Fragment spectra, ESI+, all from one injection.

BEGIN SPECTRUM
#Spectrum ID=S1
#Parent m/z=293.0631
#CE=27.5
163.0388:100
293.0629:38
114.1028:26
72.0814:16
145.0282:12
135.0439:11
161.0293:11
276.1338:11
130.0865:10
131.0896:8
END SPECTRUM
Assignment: Fragments with one fitting formula: 130.0865 C6H12NO2+, 114.1028 C5H12N3+. Formula: undetermined. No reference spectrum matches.

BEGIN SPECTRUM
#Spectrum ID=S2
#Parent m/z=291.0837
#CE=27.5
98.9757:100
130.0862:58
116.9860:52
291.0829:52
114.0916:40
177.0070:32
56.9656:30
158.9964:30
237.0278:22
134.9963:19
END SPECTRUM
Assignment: Likely calcium adduct ion: CaC7H20N2O6Na+.

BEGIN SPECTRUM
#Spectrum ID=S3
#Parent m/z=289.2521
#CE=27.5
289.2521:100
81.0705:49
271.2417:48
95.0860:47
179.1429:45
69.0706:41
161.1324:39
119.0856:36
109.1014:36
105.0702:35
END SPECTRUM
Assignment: C20H33O+; most likely C20H34O2 as [M+H-H2O]+. No structure assigned.
Peak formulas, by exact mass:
- 69.0706 C5H9+
- 81.0705 C6H9+
- 95.0860 C7H11+
- 105.0702 C8H9+
- 109.1014 C8H13+
- 119.0856 C9H11+
- 161.1324 C12H17+
- 179.1429 C12H19O+
- 271.2417 C20H31+
- 289.2521 precursor

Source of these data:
Source given for the study: Ziziphus jujuba
Acquired on: Q Exactive
Dataset: Reference metabolome of Ziziphus jujuba, several tissues, redundant spectra removed
